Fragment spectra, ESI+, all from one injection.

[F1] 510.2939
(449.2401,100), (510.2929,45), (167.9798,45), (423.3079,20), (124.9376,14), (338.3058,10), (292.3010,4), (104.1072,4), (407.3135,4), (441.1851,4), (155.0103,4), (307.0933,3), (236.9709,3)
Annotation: Ranked ion formulas (unconfirmed): C27H41N3NaO5+ 0.10. Retention time: 340 s.

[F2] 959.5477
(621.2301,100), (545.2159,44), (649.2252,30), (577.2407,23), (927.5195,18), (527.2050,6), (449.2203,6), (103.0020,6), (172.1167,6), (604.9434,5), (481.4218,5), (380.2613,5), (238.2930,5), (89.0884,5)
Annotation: Neutral losses: CH4O to 927.5195. Low-mass fragments fit 103.0020 C3H3O4+. Retention time: 685 s.

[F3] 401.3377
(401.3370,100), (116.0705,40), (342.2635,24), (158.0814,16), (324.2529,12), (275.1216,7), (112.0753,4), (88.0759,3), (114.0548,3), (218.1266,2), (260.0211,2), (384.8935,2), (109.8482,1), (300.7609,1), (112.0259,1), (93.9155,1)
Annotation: Neutral losses: C3H9N to 342.2635. Ranked ion formulas (unconfirmed): C22H45N2O4+ 0.86. If right, neutral C22H44N2O4, [M+H]+. Assuming C22H45N2O4+: main product ions: 342.2635 C19H36NO4+, 324.2529 C19H34NO3+, 158.0814 C7H12NO3+, 116.0705 C5H10NO2+, 114.0548 C5H8NO2+, 112.0753 C6H10NO+, 88.0759 C4H10NO+. Retention time: 239 s.

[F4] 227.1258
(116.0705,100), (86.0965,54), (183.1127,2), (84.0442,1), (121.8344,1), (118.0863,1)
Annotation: Low-mass fragments fit 86.0965 C5H12N+. Often a marker: 86.0965 (leucine or isoleucine immonium); isomers are possible. Retention time: 43 s.

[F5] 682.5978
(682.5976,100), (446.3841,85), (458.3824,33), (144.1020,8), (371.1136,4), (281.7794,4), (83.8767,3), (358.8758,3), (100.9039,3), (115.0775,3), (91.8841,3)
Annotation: Ranked ion formulas (unconfirmed): C41H80NO6+ 0.77. Assuming C41H80NO6+: fragments: 458.3824 C26H52NO5+, 446.3841 C25H52NO5+. Retention time: 476 s.

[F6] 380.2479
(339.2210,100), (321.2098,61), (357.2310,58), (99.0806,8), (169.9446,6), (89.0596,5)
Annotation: Low-mass fragments fit 99.0806 C6H11O+, 89.0596 C4H9O2+. Retention time: 343 s.

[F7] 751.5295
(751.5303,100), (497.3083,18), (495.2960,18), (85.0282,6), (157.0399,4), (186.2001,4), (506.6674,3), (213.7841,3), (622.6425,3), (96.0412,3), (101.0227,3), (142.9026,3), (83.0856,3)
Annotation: Low-mass fragments fit 101.0227 C4H5O3+, 85.0282 C4H5O2+, 83.0856 C6H11+. Retention time: 669 s.

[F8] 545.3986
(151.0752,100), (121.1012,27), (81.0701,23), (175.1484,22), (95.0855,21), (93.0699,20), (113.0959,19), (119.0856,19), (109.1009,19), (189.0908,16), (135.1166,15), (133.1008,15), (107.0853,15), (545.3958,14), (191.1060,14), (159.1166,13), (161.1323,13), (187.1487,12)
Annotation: Ranked ion formulas (unconfirmed): C37H53O3+ 0.81. Assuming C37H53O3+: peaks explained: 191.1060 C12H15O2+, 189.0908 C12H13O2+, 187.1487 C14H19+, 175.1484 C13H19+, 161.1323 C12H17+, 159.1166 C12H15+, 151.0752 C9H11O2+, 135.1166 C10H15+, 133.1008 C10H13+, 121.1012 C9H13+, 119.0856 C9H11+, 113.0959 C7H13O+, 109.1009 C8H13+, 107.0853 C8H11+, 95.0855 C7H11+, 93.0699 C7H9+, 81.0701 C6H9+. Retention time: 515 s.

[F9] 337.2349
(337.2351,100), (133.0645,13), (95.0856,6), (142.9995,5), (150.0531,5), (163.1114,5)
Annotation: Ion C18H34NaO4+, likely [M+Na]+ of C18H34O4; structure open. This ion alone may not settle the call. Retention time: 299 s.
Annotated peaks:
  95.0856 C7H11+
  133.0645 C9H9O+
  163.1114 C11H15O+
  337.2351 C18H34NaO4+ precursor

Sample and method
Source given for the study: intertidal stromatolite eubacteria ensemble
Acquired on: Q Exactive
Preparation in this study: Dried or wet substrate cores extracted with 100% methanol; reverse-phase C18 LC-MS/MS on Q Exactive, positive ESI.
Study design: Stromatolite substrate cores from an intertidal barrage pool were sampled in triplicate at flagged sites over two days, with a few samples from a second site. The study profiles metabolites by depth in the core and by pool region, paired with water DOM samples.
Run details: material: stromatolite substrate core; method: C18 reverse phase, positive ESI, Q Exactive; extract: methanol (100%); setting: Inflow of pool; core depth: middle; time: day 2
Title: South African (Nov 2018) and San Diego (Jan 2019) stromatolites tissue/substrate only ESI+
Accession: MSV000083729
